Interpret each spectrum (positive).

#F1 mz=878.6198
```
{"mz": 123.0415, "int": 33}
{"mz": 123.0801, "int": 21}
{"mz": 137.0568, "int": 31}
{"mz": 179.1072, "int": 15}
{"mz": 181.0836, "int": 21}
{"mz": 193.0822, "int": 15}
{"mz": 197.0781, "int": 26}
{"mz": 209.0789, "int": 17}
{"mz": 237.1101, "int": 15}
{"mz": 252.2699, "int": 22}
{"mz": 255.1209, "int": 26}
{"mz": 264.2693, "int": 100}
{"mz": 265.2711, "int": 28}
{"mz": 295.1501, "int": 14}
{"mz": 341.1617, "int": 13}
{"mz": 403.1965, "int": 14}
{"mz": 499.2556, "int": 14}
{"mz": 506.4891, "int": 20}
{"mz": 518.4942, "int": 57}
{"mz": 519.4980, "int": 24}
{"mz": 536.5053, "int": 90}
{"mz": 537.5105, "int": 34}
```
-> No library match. No formula scored well. Elutes at 591 s.

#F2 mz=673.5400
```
{"mz": 123.0413, "int": 9}
{"mz": 123.0798, "int": 7}
{"mz": 137.0574, "int": 6}
{"mz": 145.1014, "int": 8} = C11H13+
{"mz": 181.0833, "int": 6}
{"mz": 195.0995, "int": 6}
{"mz": 197.0801, "int": 9}
{"mz": 209.0767, "int": 5}
{"mz": 215.1799, "int": 8} = C16H23+
{"mz": 227.1429, "int": 8} = C16H19O+
{"mz": 245.1540, "int": 12} = C16H21O2+
{"mz": 255.1218, "int": 9} = C13H19O5+
{"mz": 309.2579, "int": 47} = C23H33+
{"mz": 310.2610, "int": 12}
{"mz": 319.2439, "int": 6}
{"mz": 329.1564, "int": 12}
{"mz": 337.2522, "int": 30} = C24H33O+
{"mz": 338.2559, "int": 7}
{"mz": 355.2632, "int": 100} = C24H35O2+
{"mz": 356.2677, "int": 27}
{"mz": 357.2763, "int": 10}
{"mz": 373.2744, "int": 6} = C24H37O3+
```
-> Ion formula probably C42H73O6+. This ion alone may not settle the call. Elutes at 599 s.

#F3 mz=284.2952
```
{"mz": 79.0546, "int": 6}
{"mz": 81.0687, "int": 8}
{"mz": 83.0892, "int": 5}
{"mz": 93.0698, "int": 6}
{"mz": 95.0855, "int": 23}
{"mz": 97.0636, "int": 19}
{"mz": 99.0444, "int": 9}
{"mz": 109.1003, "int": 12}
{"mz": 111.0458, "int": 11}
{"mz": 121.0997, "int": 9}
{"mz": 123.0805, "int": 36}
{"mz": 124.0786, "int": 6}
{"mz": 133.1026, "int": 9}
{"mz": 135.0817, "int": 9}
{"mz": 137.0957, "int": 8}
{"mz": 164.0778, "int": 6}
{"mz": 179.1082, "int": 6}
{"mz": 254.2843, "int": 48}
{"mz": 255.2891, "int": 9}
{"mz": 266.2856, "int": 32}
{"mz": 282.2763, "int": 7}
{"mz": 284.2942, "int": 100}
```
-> C18H38NO+; most likely C18H37NO as [M+H]+. No structure assigned. Elutes at 413 s.

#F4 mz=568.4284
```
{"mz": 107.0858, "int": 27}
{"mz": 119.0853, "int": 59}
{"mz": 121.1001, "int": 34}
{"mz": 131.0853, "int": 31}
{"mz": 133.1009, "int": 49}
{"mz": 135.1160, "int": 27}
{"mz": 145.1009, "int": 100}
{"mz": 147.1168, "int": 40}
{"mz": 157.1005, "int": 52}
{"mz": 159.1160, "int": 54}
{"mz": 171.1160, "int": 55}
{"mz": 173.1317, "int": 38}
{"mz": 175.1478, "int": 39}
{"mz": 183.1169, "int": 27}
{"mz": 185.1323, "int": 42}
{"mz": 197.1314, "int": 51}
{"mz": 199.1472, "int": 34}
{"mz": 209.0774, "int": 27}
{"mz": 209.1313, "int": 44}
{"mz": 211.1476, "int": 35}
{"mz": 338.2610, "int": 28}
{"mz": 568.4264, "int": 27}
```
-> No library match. No formula scored well. By mass alone: 173.1317 C13H17+, 171.1160 C13H15+, 157.1005 C12H13+, 147.1168 C11H15+, 145.1009 C11H13+, 133.1009 C10H13+, 131.0853 C10H11+, 119.0853 C9H11+, 107.0858 C8H11+. Elutes at 577 s.

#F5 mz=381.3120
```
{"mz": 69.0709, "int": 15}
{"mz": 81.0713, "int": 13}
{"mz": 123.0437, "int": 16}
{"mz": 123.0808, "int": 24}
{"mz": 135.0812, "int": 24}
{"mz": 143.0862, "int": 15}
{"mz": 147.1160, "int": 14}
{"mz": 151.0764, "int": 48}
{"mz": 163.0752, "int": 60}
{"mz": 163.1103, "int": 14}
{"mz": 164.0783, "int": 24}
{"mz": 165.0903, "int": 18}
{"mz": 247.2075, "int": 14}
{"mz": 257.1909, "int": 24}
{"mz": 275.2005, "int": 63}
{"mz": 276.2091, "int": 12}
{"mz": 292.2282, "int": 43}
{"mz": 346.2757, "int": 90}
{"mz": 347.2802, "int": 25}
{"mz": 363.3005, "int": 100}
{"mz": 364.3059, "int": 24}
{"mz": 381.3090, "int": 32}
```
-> Ion formula probably C22H41N2O3+. Elutes at 342 s.

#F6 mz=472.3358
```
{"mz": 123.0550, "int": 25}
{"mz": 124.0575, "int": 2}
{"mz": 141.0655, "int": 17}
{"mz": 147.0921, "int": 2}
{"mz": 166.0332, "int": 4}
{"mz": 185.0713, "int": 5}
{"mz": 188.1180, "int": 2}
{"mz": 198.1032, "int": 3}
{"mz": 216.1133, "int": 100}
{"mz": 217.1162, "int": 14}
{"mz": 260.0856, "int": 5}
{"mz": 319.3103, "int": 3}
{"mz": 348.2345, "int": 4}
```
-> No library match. No formula scored well. By mass alone: 141.0655 C6H9N2O2+. Elutes at 602 s.

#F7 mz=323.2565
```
{"mz": 79.0540, "int": 30} = C6H7+
{"mz": 81.0701, "int": 36} = C6H9+
{"mz": 83.0853, "int": 38} = C6H11+
{"mz": 93.0706, "int": 46} = C7H9+
{"mz": 95.0858, "int": 60} = C7H11+
{"mz": 97.0647, "int": 64} = C6H9O+
{"mz": 97.1012, "int": 76} = C7H13+
{"mz": 107.0861, "int": 48} = C8H11+
{"mz": 109.1014, "int": 63} = C8H13+
{"mz": 111.0797, "int": 36} = C7H11O+
{"mz": 111.1172, "int": 30} = C8H15+
{"mz": 121.1010, "int": 89} = C9H13+
{"mz": 123.1178, "int": 29}
{"mz": 125.0964, "int": 29} = C8H13O+
{"mz": 135.1169, "int": 100} = C10H15+
{"mz": 139.1109, "int": 59} = C9H15O+
{"mz": 149.1322, "int": 97} = C11H17+
{"mz": 153.1267, "int": 46} = C10H17O+
{"mz": 163.1478, "int": 69} = C12H19+
{"mz": 177.1636, "int": 35} = C13H21+
{"mz": 247.2427, "int": 76} = C18H31+ (H5NaO3 lost)
{"mz": 265.2529, "int": 60} = C18H33O+ (H3NaO2 lost)
```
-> Ion formula probably C18H36NaO3+. Elutes at 459 s.
Possible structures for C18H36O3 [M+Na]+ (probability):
18-hydroxyoctadecanoic acid, O=C(O)CCCCCCCCCCCCCCCCCO (0.24)
10(S)-Hydroxyoctadecanoic acid, CCCCCCCCC(O)CCCCCCCCC(=O)O (0.11)
9-hydroxy-octadecanoate, CCCCCCCCCC(O)CCCCCCCC(=O)O (0.04)
11-Hydroxystearic acid, CCCCCCCC(O)CCCCCCCCCC(=O)O (0.04)
something else (0.57)

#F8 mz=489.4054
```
{"mz": 81.0707, "int": 13} = C6H9+
{"mz": 97.0647, "int": 12} = C6H9O+
{"mz": 99.0437, "int": 7} = C5H7O2+
{"mz": 109.0672, "int": 8}
{"mz": 114.0908, "int": 42} = C6H12NO+
{"mz": 123.0419, "int": 12}
{"mz": 123.0798, "int": 18}
{"mz": 131.1183, "int": 100} = C6H15N2O+
{"mz": 132.1209, "int": 12}
{"mz": 139.0744, "int": 12} = C8H11O2+
{"mz": 165.0879, "int": 11}
{"mz": 179.1090, "int": 10}
{"mz": 181.0846, "int": 9}
{"mz": 197.0760, "int": 23}
{"mz": 209.0797, "int": 12}
{"mz": 211.0942, "int": 9}
{"mz": 323.2709, "int": 7}
{"mz": 341.2883, "int": 9}
{"mz": 430.3716, "int": 10}
{"mz": 471.3947, "int": 91} = C30H51N2O2+ (H2O lost)
{"mz": 472.3981, "int": 36}
{"mz": 489.4016, "int": 22} = C30H53N2O3+ (precursor)
```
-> C30H53N2O3+; most likely C30H52N2O3 as [M+H]+. No structure assigned. Likely class: Steroids and steroid derivatives. Elutes at 399 s.
Possible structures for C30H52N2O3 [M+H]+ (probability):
CC(=O)NCCCCNC(=O)CCC(C)C1CCC2C3CCC4CC(O)CCC4(C)C3CCC12C (in silico) (0.20)
CC(CCC(=O)N1CCN(CCO)CC1)C1CCC2C3CCC4CC(O)CCC4(C)C3CCC12C (0.04)
something else (0.76)

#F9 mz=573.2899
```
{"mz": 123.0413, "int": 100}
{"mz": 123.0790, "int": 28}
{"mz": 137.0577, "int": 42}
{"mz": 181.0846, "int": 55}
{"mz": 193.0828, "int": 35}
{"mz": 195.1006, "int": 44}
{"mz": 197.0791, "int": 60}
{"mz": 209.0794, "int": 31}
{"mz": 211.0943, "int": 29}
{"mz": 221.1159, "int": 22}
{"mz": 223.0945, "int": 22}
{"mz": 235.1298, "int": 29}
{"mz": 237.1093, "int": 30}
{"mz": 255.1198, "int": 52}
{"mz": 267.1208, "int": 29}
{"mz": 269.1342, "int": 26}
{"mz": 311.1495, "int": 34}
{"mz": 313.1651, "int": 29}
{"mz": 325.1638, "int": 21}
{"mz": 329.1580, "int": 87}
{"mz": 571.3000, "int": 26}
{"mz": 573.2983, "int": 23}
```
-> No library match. No formula scored well. Elutes at 547 s.

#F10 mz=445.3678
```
{"mz": 95.0863, "int": 12} = C7H11+
{"mz": 109.1017, "int": 19} = C8H13+
{"mz": 123.0412, "int": 26}
{"mz": 135.0794, "int": 12} = C9H11O+
{"mz": 137.0571, "int": 11}
{"mz": 137.0966, "int": 12} = C9H13O+
{"mz": 139.0762, "int": 14} = C8H11O2+
{"mz": 165.0904, "int": 100} = C10H13O2+
{"mz": 166.0928, "int": 12}
{"mz": 169.0857, "int": 15} = C9H13O3+
{"mz": 177.0912, "int": 24} = C11H13O2+
{"mz": 181.0841, "int": 22}
{"mz": 183.0643, "int": 19}
{"mz": 191.1068, "int": 24} = C12H15O2+
{"mz": 195.0989, "int": 15}
{"mz": 197.0780, "int": 20}
{"mz": 205.1235, "int": 28}
{"mz": 209.0770, "int": 14}
{"mz": 219.1370, "int": 12} = C14H19O2+
{"mz": 223.0922, "int": 14}
{"mz": 237.1079, "int": 17}
{"mz": 255.1190, "int": 18}
```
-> Ion formula probably C29H49O3+. Likely class: Prenol lipids. Elutes at 522 s.

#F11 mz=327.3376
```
{"mz": 72.0800, "int": 15} = C4H10N+
{"mz": 81.0706, "int": 4}
{"mz": 85.1006, "int": 3}
{"mz": 95.0857, "int": 7} = C7H11+
{"mz": 97.0659, "int": 6}
{"mz": 97.1009, "int": 4}
{"mz": 109.0630, "int": 5}
{"mz": 109.1029, "int": 5}
{"mz": 121.0645, "int": 3}
{"mz": 121.1013, "int": 4} = C9H13+
{"mz": 123.0410, "int": 3}
{"mz": 123.0807, "int": 10}
{"mz": 123.1162, "int": 5} = C9H15+
{"mz": 137.0955, "int": 3}
{"mz": 183.0654, "int": 6}
{"mz": 197.0785, "int": 3}
{"mz": 239.2369, "int": 8} = C16H31O+ (C4H12N2 lost)
{"mz": 240.2425, "int": 3}
{"mz": 256.2632, "int": 12} = C16H34NO+ (C4H9N lost)
{"mz": 310.3107, "int": 100} = C20H40NO+ (NH3 lost)
{"mz": 311.3145, "int": 18}
{"mz": 327.3356, "int": 10} = C20H43N2O+ (precursor)
```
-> C20H43N2O+; most likely C20H42N2O as [M+H]+. No structure assigned. Likely class: Fatty Acyls. Elutes at 422 s.
Possible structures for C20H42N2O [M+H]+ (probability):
palmitoylputrescine, CCCCCCCCCCCCCCCC(=O)NCCCCN (0.30)
N-(2-aminoethyl)octadecanamide, CCCCCCCCCCCCCCCCCC(=O)NCCN (0.04)
something else (0.66)

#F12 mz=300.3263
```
{"mz": 93.0677, "int": 5}
{"mz": 95.0849, "int": 9} = C7H11+
{"mz": 109.0639, "int": 12}
{"mz": 109.1017, "int": 9} = C8H13+
{"mz": 110.1086, "int": 6}
{"mz": 111.0437, "int": 9}
{"mz": 111.0775, "int": 6}
{"mz": 121.1011, "int": 15}
{"mz": 123.0811, "int": 12}
{"mz": 125.0600, "int": 5}
{"mz": 125.0965, "int": 6}
{"mz": 134.1044, "int": 5}
{"mz": 135.0823, "int": 6}
{"mz": 135.1187, "int": 9}
{"mz": 139.0090, "int": 8}
{"mz": 139.0754, "int": 9}
{"mz": 149.1348, "int": 7}
{"mz": 175.1119, "int": 10}
{"mz": 282.3142, "int": 100} = C19H40N+ (H2O lost)
{"mz": 283.3184, "int": 17}
{"mz": 284.3196, "int": 6}
{"mz": 298.3453, "int": 17}
```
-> C19H42NO+; most likely C19H41NO as [M+H]+. No structure assigned. Elutes at 454 s.

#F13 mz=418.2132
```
{"mz": 95.0849, "int": 3}
{"mz": 109.1003, "int": 5} = C8H13+
{"mz": 121.1008, "int": 3}
{"mz": 123.0796, "int": 4}
{"mz": 130.0650, "int": 100} = C9H8N+
{"mz": 131.0679, "int": 12}
{"mz": 137.0947, "int": 3}
{"mz": 145.1015, "int": 3}
{"mz": 147.1158, "int": 3}
{"mz": 152.0707, "int": 5} = C8H10NO2+
{"mz": 159.1160, "int": 4}
{"mz": 197.0837, "int": 3}
{"mz": 229.1338, "int": 33} = C14H17N2O+
{"mz": 230.1369, "int": 7}
{"mz": 271.1436, "int": 4} = C16H19N2O2+
{"mz": 273.1592, "int": 8} = C16H21N2O2+
{"mz": 285.1246, "int": 3}
{"mz": 289.1544, "int": 70} = C16H21N2O3+
{"mz": 290.1575, "int": 12}
{"mz": 301.1552, "int": 38} = C17H21N2O3+
{"mz": 302.1579, "int": 3}
{"mz": 401.3408, "int": 3}
```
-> C25H28N3O3+; most likely C25H27N3O3 as [M+H]+. No structure assigned. Elutes at 357 s.

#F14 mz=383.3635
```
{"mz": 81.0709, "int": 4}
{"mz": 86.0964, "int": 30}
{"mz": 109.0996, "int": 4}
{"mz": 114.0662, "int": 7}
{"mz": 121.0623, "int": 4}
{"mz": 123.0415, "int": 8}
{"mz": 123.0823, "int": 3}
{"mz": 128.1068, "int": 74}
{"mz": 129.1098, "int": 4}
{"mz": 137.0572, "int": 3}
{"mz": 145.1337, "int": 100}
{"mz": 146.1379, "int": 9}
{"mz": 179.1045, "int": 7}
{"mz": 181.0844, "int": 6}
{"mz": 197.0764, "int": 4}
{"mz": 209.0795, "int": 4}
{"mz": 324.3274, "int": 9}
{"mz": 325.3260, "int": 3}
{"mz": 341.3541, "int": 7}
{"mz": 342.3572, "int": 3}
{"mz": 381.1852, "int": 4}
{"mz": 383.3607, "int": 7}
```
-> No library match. Tentative formulas, best first: C23H47N2O2+ (score 0.23, explains 38%). By mass alone: 145.1337 C7H17N2O+, 128.1068 C7H14NO+, 114.0662 C4H8N3O+, 86.0964 C5H12N+. Commonly read as 86.0964 (leucine or isoleucine immonium), though other structures fit. Elutes at 487 s.

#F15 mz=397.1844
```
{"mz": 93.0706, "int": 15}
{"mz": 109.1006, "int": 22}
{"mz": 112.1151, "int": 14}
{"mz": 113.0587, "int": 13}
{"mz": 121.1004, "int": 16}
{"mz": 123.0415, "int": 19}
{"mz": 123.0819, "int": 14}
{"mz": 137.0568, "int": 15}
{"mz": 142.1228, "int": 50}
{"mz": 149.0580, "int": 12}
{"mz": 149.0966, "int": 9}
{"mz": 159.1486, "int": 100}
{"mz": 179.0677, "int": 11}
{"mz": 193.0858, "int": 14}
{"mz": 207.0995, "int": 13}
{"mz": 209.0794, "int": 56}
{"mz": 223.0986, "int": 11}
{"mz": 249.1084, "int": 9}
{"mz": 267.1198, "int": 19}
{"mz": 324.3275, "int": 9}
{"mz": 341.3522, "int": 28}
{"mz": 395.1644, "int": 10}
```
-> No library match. No formula scored well. By mass alone: 149.0966 C10H13O+, 142.1228 C8H16NO+, 109.1006 C8H13+. Elutes at 499 s.

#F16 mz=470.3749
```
{"mz": 95.0601, "int": 15} = C5H7N2+
{"mz": 97.0644, "int": 3}
{"mz": 99.0792, "int": 3}
{"mz": 109.0654, "int": 5} = C7H9O+
{"mz": 111.0439, "int": 5} = C6H7O2+
{"mz": 111.0784, "int": 3}
{"mz": 112.0869, "int": 19} = C5H10N3+
{"mz": 123.0429, "int": 8}
{"mz": 123.0787, "int": 7}
{"mz": 137.0990, "int": 5}
{"mz": 139.0741, "int": 3} = C6H9N3O+•
{"mz": 193.0849, "int": 5} = C9H11N3O2+•
{"mz": 197.0773, "int": 3}
{"mz": 209.0780, "int": 10}
{"mz": 223.0939, "int": 4}
{"mz": 253.1047, "int": 3}
{"mz": 265.1024, "int": 3}
{"mz": 267.1203, "int": 4}
{"mz": 295.1532, "int": 3}
{"mz": 452.3634, "int": 17} = C29H46N3O+ (H2O lost)
{"mz": 453.3677, "int": 3}
{"mz": 470.3738, "int": 100} = C29H48N3O2+ (precursor)
```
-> Ion formula probably C29H48N3O2+. Elutes at 356 s.

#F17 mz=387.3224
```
{"mz": 70.0649, "int": 25} = C4H8N+
{"mz": 97.1013, "int": 3}
{"mz": 99.0449, "int": 3}
{"mz": 107.0862, "int": 5} = C8H11+
{"mz": 113.0696, "int": 5}
{"mz": 115.0867, "int": 100} = C5H11N2O+
{"mz": 116.0703, "int": 36} = C5H10NO2+
{"mz": 121.1003, "int": 4} = C9H13+
{"mz": 123.0418, "int": 7}
{"mz": 123.0813, "int": 6}
{"mz": 133.0972, "int": 5} = C5H13N2O2+
{"mz": 135.1179, "int": 3}
{"mz": 141.0653, "int": 4}
{"mz": 147.1171, "int": 3}
{"mz": 158.0806, "int": 6} = C7H12NO3+
{"mz": 255.1204, "int": 6}
{"mz": 333.2895, "int": 7} = C21H37N2O+ (3 H2O lost)
{"mz": 351.3013, "int": 6} = C21H39N2O2+ (2 H2O lost)
{"mz": 352.2906, "int": 8}
{"mz": 369.3150, "int": 3}
{"mz": 370.2918, "int": 4}
{"mz": 387.3228, "int": 4} = C21H43N2O4+ (precursor)
```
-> [M+H]+ of C21H42N2O4; a weak lead is 3-hydroxyhexadecanoyl ornithine, CCCCCCCCCCCCCC(O)CC(=O)NC(CCCN)C(=O)O or something close to it. Likely class: Carboxylic acids and derivatives. Elutes at 376 s.
Possible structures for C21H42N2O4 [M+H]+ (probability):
3-hydroxyhexadecanoyl ornithine, CCCCCCCCCCCCCC(O)CC(=O)NC(CCCN)C(=O)O (0.28)
something else (0.72)

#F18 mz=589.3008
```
{"mz": 99.0438, "int": 8} = C5H7O2+
{"mz": 123.0414, "int": 16}
{"mz": 123.0809, "int": 9}
{"mz": 137.0586, "int": 13}
{"mz": 180.1024, "int": 57} = C10H14NO2+
{"mz": 195.0977, "int": 14} = C6H15N2O5+
{"mz": 197.0793, "int": 17}
{"mz": 209.0800, "int": 10}
{"mz": 251.1267, "int": 10}
{"mz": 255.1209, "int": 14} = C11H17N3O4+•
{"mz": 269.1359, "int": 11} = C12H19N3O4+•
{"mz": 298.3122, "int": 9}
{"mz": 299.1393, "int": 100} = C17H19N2O3+
{"mz": 300.1434, "int": 27}
{"mz": 301.1535, "int": 24} = C17H21N2O3+
{"mz": 303.1688, "int": 20} = C17H23N2O3+
{"mz": 316.3191, "int": 8}
{"mz": 329.1578, "int": 13} = C14H23N3O6+•
{"mz": 381.1873, "int": 8}
{"mz": 464.2214, "int": 15} = C31H30NO3+
{"mz": 466.2253, "int": 9}
{"mz": 558.0156, "int": 14}
```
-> C33H41N4O6+; most likely C33H40N4O6 as [M+H]+. No structure assigned. A better scan would help confirm this. Elutes at 426 s.
Possible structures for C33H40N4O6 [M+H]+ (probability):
C=CC1=C(C)C(Cc2[nH]c(Cc3[nH]c(CC4NC(=O)C(C)=C4C=C)c(C)c3CCC(=O)O)c(CCC(=O)O)c2C)NC1=O (0.16)
something else (0.84)

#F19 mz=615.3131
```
{"mz": 97.0639, "int": 11} = C6H9O+
{"mz": 123.0425, "int": 21}
{"mz": 137.0574, "int": 16}
{"mz": 180.1008, "int": 9}
{"mz": 197.0772, "int": 14}
{"mz": 202.0841, "int": 47} = C10H13NNaO2+
{"mz": 209.0800, "int": 13}
{"mz": 211.0928, "int": 10} = C6H15N2O6+
{"mz": 237.1094, "int": 10} = C11H18NaO4+
{"mz": 253.1052, "int": 10}
{"mz": 255.1180, "int": 10}
{"mz": 271.1136, "int": 9}
{"mz": 279.1550, "int": 9} = C11H23N2O6+
{"mz": 283.1151, "int": 13} = C12H20NaO6+
{"mz": 295.1170, "int": 9}
{"mz": 311.1450, "int": 9}
{"mz": 313.1537, "int": 100} = C18H21N2O3+
{"mz": 314.1584, "int": 21}
{"mz": 325.1522, "int": 54} = C17H22N2NaO3+
{"mz": 367.1691, "int": 9} = C26H23O2+
{"mz": 490.2337, "int": 11}
{"mz": 615.3146, "int": 31} = C33H44N4NaO6+ (precursor)
```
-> C33H44N4NaO6+; most likely C33H44N4O6 as [M+Na]+. No structure assigned. A better scan would help confirm this. Elutes at 348 s.
Possible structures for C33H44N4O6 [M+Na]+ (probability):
Urobilinogen, CCC1=C(C)C(Cc2[nH]c(Cc3[nH]c(CC4NC(=O)C(C)=C4CC)c(C)c3CCC(=O)O)c(CCC(=O)O)c2C)NC1=O (0.38)
CCC1=C(C)C(Cc2[nH]c(Cc3[nH]c(CC4NC(=O)C(CC)=C4C)c(C)c3CCC(=O)O)c(CCC(=O)O)c2C)NC1=O (0.07)
something else (0.55)

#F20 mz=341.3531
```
{"mz": 86.0960, "int": 100} = C5H12N+
{"mz": 95.0840, "int": 12}
{"mz": 97.0640, "int": 9} = C6H9O+
{"mz": 103.1248, "int": 10}
{"mz": 107.0852, "int": 7} = C8H11+
{"mz": 109.1011, "int": 9} = C8H13+
{"mz": 111.0808, "int": 9} = C7H11O+
{"mz": 113.0583, "int": 8}
{"mz": 121.1009, "int": 12} = C9H13+
{"mz": 123.0424, "int": 7}
{"mz": 123.0817, "int": 10}
{"mz": 123.1178, "int": 12} = C9H15+
{"mz": 139.0751, "int": 10}
{"mz": 151.1095, "int": 8}
{"mz": 163.1126, "int": 8}
{"mz": 183.0629, "int": 21}
{"mz": 209.0774, "int": 16}
{"mz": 239.2349, "int": 8}
{"mz": 257.2693, "int": 7}
{"mz": 324.3260, "int": 69} = C21H42NO+ (NH3 lost)
{"mz": 325.3297, "int": 21}
{"mz": 341.3528, "int": 76} = C21H45N2O+ (precursor)
```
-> Ion formula probably C21H45N2O+. This spectrum alone may not be enough to confirm it. Elutes at 429 s.
Possible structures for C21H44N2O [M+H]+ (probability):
N-[3-(dimethylamino)propyl]hexadecanamide, CCCCCCCCCCCCCCCC(=O)NCCCN(C)C (0.41)
something else (0.59)

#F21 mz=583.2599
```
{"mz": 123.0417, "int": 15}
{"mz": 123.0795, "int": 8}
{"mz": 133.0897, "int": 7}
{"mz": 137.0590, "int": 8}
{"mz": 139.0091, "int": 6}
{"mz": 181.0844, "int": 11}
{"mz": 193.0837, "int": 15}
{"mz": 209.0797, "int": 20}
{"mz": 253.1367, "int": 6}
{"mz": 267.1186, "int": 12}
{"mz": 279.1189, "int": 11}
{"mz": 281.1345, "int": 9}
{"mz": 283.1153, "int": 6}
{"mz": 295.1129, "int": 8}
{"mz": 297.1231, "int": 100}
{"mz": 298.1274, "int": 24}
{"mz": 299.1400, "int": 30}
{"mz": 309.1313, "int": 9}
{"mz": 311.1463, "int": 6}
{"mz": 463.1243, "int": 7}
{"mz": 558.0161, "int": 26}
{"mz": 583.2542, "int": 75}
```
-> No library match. No formula scored well. Elutes at 348 s.

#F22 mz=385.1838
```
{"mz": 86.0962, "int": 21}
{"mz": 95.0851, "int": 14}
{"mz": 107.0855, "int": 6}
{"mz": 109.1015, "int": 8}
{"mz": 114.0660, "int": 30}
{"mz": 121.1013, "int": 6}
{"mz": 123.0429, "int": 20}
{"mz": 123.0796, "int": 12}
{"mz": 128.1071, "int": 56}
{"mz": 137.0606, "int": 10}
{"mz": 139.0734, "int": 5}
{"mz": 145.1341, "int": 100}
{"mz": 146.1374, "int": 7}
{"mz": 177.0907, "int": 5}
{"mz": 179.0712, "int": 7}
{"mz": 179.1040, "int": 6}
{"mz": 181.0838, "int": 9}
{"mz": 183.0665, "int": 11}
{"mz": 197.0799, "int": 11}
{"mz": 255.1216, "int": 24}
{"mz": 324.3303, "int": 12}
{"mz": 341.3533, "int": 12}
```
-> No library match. Tentative formulas, best first: C15H25N6O6+ (score 0.12, explains 81%). By mass alone: 145.1341 C7H17N2O+, 128.1071 C7H14NO+, 121.1013 C9H13+, 114.0660 C4H8N3O+, 109.1015 C8H13+, 107.0855 C8H11+, 95.0851 C7H11+, 86.0962 C5H12N+. Commonly read as 86.0962 (leucine or isoleucine immonium), though other structures fit. Elutes at 486 s.

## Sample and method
Organism listed for the study: Homo sapiens
MS platform: maXis
Preparation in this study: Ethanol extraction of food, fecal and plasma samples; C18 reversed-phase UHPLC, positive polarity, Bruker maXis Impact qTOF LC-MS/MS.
Extract: ethanol
Method: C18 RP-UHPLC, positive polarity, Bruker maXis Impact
Dataset: CIAO C18-LC-MS/MS Positive Polarity
